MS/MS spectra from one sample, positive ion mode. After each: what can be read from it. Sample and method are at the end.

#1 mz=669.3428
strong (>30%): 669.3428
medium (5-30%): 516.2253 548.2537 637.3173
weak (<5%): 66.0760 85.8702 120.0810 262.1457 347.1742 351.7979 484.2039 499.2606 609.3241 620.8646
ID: Ion C42H45N4O4+, likely [M+H]+ of C42H44N4O4; structure open. (p = 0.71). tR 5.4 min.
Candidates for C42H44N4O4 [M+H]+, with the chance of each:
  CCC12C=CCN3CCC4(C(=C(C(=O)OC)C1)Nc1ccc(C5CC67c8ccccc8NC68C=CC6(C=CCN5C67)CC8C(=O)OC)cc14)C32 (in silico): 16%
  none of these: 84%
Peak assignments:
  669.3428 precursor
  637.3173 C41H41N4O3+ loss of CH4O
  609.3241 C40H41N4O2+ loss of C2H4O2
  548.2537 C34H34N3O4+ loss of C8H11N
  499.2606 C31H35N2O4+ loss of C11H10N2
  347.1742 C22H23N2O2+
  262.1457 C18H18N2+•
  120.0810 C8H10N+

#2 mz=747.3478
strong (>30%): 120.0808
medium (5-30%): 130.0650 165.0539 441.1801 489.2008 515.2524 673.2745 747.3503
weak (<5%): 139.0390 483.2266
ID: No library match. No formula scored well. Small ions: 130.0650 C9H8N+, 120.0808 C8H10N+. Commonly read as 120.0808 (phenylalanine immonium), though other structures fit. tR 5.4 min.

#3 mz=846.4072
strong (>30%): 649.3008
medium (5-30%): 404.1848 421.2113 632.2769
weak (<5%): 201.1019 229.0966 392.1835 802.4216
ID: Ion formula probably C40H64NO18+. A better scan would help confirm this. tR 5.4 min.

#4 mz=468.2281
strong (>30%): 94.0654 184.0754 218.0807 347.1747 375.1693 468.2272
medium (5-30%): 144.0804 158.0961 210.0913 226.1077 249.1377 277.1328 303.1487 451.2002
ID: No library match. No formula scored well. Small ions: 158.0961 C11H12N+, 144.0804 C10H10N+, 94.0654 C6H8N+. tR 5.4 min.

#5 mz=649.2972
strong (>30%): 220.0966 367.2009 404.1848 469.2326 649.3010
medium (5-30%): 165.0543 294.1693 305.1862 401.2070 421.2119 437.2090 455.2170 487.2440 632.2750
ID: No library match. Tentative formulas, best first: C32H45N2O12+ 0.31. Neutral losses: C6H10O5 to 487.2440, C6H12O6 to 469.2326. tR 5.4 min.

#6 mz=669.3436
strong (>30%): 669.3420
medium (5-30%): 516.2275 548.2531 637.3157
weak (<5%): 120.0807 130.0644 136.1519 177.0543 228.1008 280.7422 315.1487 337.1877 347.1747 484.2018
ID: Ion C42H45N4O4+, likely [M+H]+ of C42H44N4O4; structure open. (p = 0.72). tR 5.4 min.
Candidates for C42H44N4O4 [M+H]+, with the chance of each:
  CCC12C=CCN3CCC4(C(=C(C(=O)OC)C1)Nc1ccc(C5CC67c8ccccc8NC68C=CC6(C=CCN5C67)CC8C(=O)OC)cc14)C32 (in silico): 16%
  none of these: 84%
Peak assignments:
  669.3420 precursor
  637.3157 C41H41N4O3+ loss of CH4O
  548.2531 C34H34N3O4+ loss of C8H11N
  516.2275 C33H30N3O3+ loss of C9H15NO
  484.2018 C32H26N3O2+ loss of C10H19NO2
  347.1747 C22H23N2O2+
  337.1877 C16H25N4O4+
  315.1487 C21H19N2O+
  228.1008 C12H12N4O+•
  177.0543 C10H9O3+
  130.0644 C9H8N+
  120.0807 C8H10N+

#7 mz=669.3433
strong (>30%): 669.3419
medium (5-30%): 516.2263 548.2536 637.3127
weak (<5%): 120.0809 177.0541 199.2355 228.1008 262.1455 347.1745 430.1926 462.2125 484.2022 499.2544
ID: Ion C42H45N4O4+, likely [M+H]+ of C42H44N4O4; structure open. (p = 0.72). tR 5.4 min.
Candidates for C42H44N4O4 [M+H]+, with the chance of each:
  CCC12C=CCN3CCC4(C(=C(C(=O)OC)C1)Nc1ccc(C5CC67c8ccccc8NC68C=CC6(C=CCN5C67)CC8C(=O)OC)cc14)C32 (in silico): 16%
  none of these: 84%
Peak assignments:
  669.3419 precursor
  548.2536 C34H34N3O4+ loss of C8H11N
  516.2263 C33H30N3O3+ loss of C9H15NO
  484.2022 C32H26N3O2+ loss of C10H19NO2
  430.1926 C29H24N3O+
  347.1745 C22H23N2O2+
  262.1455 C18H18N2+•
  177.0541 C10H9O3+
  120.0809 C8H10N+

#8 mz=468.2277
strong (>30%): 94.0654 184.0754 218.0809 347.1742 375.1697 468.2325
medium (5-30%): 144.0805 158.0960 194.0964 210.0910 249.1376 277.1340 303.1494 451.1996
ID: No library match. Tentative formulas, best first: C29H30N3O3+ 0.64. Top candidate: [M+H]+ of C29H29N3O3. Assuming C29H30N3O3+: peaks explained: 375.1697 C23H23N2O3+, 347.1742 C22H23N2O2+, 303.1494 C20H19N2O+, 277.1340 C18H17N2O+, 249.1376 C17H17N2+, 218.0809 C12H12NO3+, 210.0910 C14H12NO+, 194.0964 C14H12N+, 184.0754 C12H10NO+, 158.0960 C11H12N+, 144.0805 C10H10N+, 94.0654 C6H8N+. tR 5.5 min.

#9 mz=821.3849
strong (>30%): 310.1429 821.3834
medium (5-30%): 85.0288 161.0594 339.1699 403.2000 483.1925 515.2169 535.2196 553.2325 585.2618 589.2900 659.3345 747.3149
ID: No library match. No formula scored well. Neutral losses: C6H10O5 to 659.3345. Small ions: 85.0288 C4H5O2+. tR 5.5 min.

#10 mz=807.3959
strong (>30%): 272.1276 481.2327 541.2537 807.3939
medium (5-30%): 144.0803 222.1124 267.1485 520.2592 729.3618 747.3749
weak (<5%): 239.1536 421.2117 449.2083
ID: Ion formula probably C46H55N4O9+. (p = 0.58). tR 5.5 min.
Peak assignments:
  807.3939 precursor
  747.3749 C44H51N4O7+ loss of C2H4O2
  541.2537 C29H37N2O8+
  520.2592 C33H34N3O3+
  481.2327 C27H33N2O6+
  449.2083 C26H29N2O5+
  421.2117 C25H29N2O4+
  272.1276 C16H18NO3+
  267.1485 C17H19N2O+
  222.1124 C12H16NO3+
  144.0803 C10H10N+

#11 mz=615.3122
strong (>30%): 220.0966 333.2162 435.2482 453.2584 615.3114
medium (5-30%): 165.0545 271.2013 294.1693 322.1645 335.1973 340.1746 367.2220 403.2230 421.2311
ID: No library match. Tentative formulas, best first: C29H47N2O12+ 0.12. Neutral losses: C6H10O5 to 453.2584, C6H12O6 to 435.2482. tR 5.5 min.

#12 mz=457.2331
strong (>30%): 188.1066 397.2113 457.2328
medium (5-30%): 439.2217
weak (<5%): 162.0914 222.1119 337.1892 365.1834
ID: [M+H]+ of C25H32N2O6, probably Vindoline, CCC12C=CCN3CCC4(c5ccc(OC)cc5N(C)C4C(O)(C(=O)OC)C1OC(C)=O)C32. Class: Plumeran-type alkaloids. (p = 0.80). tR 5.5 min.
Candidates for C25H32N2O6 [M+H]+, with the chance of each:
  Vindoline, CCC12C=CCN3CCC4(c5ccc(OC)cc5N(C)C4C(O)(C(=O)OC)C1OC(C)=O)C32: 80%
  CCC12C=CCN3CCC4(c5cc(C)c(OC)cc5NC4C(O)(C(=O)OC)C1OC(C)=O)C32: 7%
  none of these: 13%
Peak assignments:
  457.2328 precursor
  439.2217 C25H31N2O5+ loss of H2O
  397.2113 C23H29N2O4+ loss of C2H4O2
  188.1066 C12H14NO+

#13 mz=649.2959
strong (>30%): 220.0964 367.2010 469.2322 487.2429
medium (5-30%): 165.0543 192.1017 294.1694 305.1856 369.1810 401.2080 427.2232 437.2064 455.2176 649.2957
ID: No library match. Tentative formulas, best first: C32H45N2O12+ 0.09. Neutral losses: C6H10O5 to 487.2429, C6H12O6 to 469.2322. tR 5.4 min.

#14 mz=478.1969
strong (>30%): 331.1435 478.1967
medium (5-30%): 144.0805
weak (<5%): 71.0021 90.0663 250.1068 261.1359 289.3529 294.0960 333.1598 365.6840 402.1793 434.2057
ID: Ion formula probably C26H28N3O6+. (p = 0.55). tR 5.4 min.
Peak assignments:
  478.1967 precursor
  434.2057 C25H28N3O4+ loss of CO2
  333.1598 C21H21N2O2+ loss of C5H7NO4
  331.1435 C21H19N2O2+ loss of C5H9NO4
  250.1068 C13H16NO4+
  144.0805 C10H10N+

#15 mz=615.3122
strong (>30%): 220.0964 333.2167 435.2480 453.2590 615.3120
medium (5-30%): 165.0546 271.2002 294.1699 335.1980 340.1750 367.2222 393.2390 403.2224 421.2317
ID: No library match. Tentative formulas, best first: C29H47N2O12+ 0.14. Neutral losses: C6H10O5 to 453.2590, C6H12O6 to 435.2480. tR 5.5 min.

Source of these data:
Organism: Catharanthus roseus
Acquired on: Orbitrap Fusion
Material: stem
Setting: botanical garden, adult live plants
Data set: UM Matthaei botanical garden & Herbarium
